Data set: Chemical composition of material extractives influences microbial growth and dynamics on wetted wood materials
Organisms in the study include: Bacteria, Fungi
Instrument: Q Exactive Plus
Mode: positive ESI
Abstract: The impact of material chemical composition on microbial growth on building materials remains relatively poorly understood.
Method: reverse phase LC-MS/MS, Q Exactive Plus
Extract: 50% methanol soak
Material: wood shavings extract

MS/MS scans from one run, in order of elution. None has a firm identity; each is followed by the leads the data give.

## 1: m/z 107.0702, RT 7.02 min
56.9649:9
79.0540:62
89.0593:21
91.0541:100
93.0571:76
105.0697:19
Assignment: The ion is C4H11O3+. Much of the strong signal is not assigned to this ion.

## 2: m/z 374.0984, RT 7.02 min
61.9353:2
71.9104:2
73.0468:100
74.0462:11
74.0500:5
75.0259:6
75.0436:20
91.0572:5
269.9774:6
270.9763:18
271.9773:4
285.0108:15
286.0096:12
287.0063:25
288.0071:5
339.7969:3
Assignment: Reads as metal adduct ion. Estimated probability 0.53.

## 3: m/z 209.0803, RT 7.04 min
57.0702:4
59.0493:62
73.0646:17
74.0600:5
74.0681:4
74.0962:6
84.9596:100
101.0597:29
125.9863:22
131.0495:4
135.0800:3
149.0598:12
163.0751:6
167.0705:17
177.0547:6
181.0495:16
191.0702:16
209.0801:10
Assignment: The ion is C11H13O4+. Estimated probability 1.00.
Possible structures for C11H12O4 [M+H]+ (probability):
  Sinapaldehyde, COc1cc(C=CC=O)cc(OC)c1O, p=19%
  Methyl ferulate, COC(=O)C=Cc1ccc(O)c(OC)c1, p=6%
  none of these, p=75%

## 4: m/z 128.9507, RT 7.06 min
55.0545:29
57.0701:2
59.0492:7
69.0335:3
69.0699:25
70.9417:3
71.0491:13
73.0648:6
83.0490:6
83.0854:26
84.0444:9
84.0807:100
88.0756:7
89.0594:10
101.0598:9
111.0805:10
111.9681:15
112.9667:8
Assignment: Not annotated.

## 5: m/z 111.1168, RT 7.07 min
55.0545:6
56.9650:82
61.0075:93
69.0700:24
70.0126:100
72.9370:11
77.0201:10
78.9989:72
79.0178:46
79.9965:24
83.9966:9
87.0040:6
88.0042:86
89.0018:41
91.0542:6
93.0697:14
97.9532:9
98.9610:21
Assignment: Best ion formula, uncertain: C8H15+. The call may need more than this one scan. Much of the strong signal is not assigned to this ion.

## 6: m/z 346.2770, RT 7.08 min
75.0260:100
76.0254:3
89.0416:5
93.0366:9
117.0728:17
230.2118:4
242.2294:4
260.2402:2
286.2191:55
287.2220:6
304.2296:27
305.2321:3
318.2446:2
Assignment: Formula candidates: C19H40NO2S+, score 0.69. The first would be C19H39NO2S as [M+H]+. Neutral losses: C3H6 to 304.2296.

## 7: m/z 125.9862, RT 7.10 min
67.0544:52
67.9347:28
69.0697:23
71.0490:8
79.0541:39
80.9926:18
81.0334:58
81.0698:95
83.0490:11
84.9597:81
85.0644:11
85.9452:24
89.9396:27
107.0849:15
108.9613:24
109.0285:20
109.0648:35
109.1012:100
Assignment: No confident match or formula.

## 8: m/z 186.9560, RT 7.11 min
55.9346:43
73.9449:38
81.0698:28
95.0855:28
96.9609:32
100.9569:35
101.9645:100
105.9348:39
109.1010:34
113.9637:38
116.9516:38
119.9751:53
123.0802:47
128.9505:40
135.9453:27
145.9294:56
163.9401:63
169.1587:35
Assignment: Reads as inorganic or metal-containing ion. Estimated probability 0.80.

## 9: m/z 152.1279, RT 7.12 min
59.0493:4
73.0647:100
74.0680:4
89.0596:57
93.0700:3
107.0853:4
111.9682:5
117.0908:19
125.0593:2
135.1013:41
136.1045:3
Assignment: [M+NH4]+ of C6H14O3; best candidate, uncertain: 2-(2-Ethoxyethoxy)ethanol, CCOCCOCCO. Likely class: Organooxygen compounds. Estimated probability 0.50.
Possible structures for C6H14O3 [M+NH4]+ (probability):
  2-(2-Ethoxyethoxy)ethanol, CCOCCOCCO, p=50%
  none of these, p=50%

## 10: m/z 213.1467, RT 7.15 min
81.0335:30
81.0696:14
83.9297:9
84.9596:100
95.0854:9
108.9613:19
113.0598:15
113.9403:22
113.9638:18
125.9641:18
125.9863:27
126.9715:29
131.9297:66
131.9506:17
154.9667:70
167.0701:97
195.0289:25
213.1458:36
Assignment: Best ion formula, uncertain: C10H22NaO3+. This ion alone may not settle the call. Much of the strong signal is not assigned to this ion.

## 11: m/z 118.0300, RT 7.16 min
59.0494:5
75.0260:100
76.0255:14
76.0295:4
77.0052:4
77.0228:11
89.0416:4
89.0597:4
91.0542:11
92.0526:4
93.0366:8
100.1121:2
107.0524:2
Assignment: Best ion formula, uncertain: C4H8NOS+. Estimated probability 0.84.

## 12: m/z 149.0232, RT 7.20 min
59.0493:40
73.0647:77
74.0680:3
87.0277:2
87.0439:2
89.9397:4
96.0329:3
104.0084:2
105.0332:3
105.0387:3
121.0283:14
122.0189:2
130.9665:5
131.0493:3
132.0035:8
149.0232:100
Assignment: Best ion formula, uncertain: C8H5O3+. A better scan would help confirm this. Much of the strong signal is not assigned to this ion.

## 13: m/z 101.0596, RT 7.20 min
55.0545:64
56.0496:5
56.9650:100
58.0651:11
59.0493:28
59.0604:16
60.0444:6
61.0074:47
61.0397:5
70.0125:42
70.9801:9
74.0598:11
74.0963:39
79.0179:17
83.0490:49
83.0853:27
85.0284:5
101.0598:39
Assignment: The ion is C5H9O2+. May be an in-source fragment. Much of the strong signal is not assigned to this ion.

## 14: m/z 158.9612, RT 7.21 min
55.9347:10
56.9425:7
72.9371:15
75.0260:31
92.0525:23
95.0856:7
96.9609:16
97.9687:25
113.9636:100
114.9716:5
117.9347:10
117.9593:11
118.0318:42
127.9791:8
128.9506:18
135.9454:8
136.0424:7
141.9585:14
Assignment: Reads as inorganic or metal-containing ion. Estimated probability 0.80.

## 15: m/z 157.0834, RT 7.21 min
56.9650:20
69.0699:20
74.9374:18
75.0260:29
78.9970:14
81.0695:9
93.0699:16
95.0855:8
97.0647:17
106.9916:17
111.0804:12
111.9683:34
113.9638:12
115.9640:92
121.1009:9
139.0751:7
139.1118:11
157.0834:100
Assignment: Best ion formula, uncertain: C6H14NaO3+. This ion alone may not settle the call. Much of the strong signal is not assigned to this ion.

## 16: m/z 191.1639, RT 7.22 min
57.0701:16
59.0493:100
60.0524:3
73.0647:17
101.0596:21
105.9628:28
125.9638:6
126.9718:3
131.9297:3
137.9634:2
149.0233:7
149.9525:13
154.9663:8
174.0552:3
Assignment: Fragment formulas: 101.0596 C5H9O2+, 73.0647 C4H9O+, 59.0493 C3H7O+, 57.0701 C4H9+. C10H23O3+; most likely C10H22O3 as [M+H]+. No structure assigned. Estimated probability 0.82.
Possible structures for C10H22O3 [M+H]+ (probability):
  1-(1-butoxypropan-2-yloxy)propan-2-ol, CCCCOCC(C)OCC(C)O, p=18%
  2-(2-butoxypropoxy)propan-1-ol, CCCCOC(C)COC(C)CO, p=5%
  none of these, p=77%

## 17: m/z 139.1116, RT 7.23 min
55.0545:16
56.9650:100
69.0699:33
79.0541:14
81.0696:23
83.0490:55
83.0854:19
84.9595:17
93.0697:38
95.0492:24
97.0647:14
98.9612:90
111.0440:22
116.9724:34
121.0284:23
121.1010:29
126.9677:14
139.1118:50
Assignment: Fragments: 121.1010 C9H13+, 93.0697 C7H9+, 83.0490 C5H7O+, 69.0699 C5H9+. The ion is C9H15O+.

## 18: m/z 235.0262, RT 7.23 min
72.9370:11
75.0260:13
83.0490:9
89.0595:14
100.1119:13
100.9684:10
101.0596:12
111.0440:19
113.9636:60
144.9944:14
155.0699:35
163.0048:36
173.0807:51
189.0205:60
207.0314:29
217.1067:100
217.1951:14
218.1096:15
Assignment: Neutral losses: CO to 207.0314, CH2O2 to 189.0205, SO3 to 155.0699. Low-mass fragments fit 89.0595 C4H9O2+.

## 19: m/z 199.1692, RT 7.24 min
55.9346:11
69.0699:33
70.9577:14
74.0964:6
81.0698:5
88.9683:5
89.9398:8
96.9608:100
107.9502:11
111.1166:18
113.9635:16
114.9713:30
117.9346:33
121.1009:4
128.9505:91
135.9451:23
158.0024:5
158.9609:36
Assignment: Peaks explained: 121.1009 C9H13+, 111.1166 C8H15+, 81.0698 C6H9+, 69.0699 C5H9+. Best ion formula, uncertain: C12H23O2+. Much of the strong signal is not assigned to this ion.

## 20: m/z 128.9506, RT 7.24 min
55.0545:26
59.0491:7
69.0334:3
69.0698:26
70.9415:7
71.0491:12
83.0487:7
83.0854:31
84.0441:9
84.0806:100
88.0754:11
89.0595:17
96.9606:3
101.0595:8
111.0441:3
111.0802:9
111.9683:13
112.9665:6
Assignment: Unknown.

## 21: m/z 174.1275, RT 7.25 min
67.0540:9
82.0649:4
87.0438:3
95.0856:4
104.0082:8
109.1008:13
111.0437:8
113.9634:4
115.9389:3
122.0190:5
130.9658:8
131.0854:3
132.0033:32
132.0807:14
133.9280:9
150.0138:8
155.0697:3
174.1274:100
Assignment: Best ion formula, uncertain: C12H16N+. The call may need more than this one scan.

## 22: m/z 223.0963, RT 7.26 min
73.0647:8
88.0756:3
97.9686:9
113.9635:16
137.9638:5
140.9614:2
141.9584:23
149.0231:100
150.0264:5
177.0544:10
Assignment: [M+H]+ of C12H14O4; best candidate, uncertain: Diethyl phthalate, CCOC(=O)c1ccccc1C(=O)OCC. Likely class: Benzene and substituted derivatives. Estimated probability 0.58.
Possible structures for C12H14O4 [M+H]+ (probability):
  Diethyl phthalate, CCOC(=O)c1ccccc1C(=O)OCC, p=58%
  none of these, p=42%

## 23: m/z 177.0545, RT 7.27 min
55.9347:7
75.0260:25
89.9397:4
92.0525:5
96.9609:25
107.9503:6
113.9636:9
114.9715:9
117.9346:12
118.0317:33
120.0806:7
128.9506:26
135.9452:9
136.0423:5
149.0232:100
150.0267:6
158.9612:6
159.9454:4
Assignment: Likely Monoethyl phthalate, CCOC(=O)c1ccccc1C(=O)O or a close isomer (C10H10O4, [M+H-H2O]+). Much of the strong signal is not assigned to this ion.

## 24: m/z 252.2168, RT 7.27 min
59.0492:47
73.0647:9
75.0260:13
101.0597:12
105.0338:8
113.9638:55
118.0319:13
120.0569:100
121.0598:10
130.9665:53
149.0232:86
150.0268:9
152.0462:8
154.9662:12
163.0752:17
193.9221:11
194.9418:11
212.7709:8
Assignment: Best ion formula, uncertain: C12H30NO4+. The call may need more than this one scan. Much of the strong signal is not assigned to this ion.

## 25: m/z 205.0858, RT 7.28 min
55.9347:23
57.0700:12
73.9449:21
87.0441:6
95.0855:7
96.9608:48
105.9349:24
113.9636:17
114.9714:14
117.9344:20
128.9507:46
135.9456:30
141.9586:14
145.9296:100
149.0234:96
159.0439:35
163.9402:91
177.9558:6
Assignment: Best ion formula, uncertain: C12H13O3+. Much of the strong signal is not assigned to this ion.
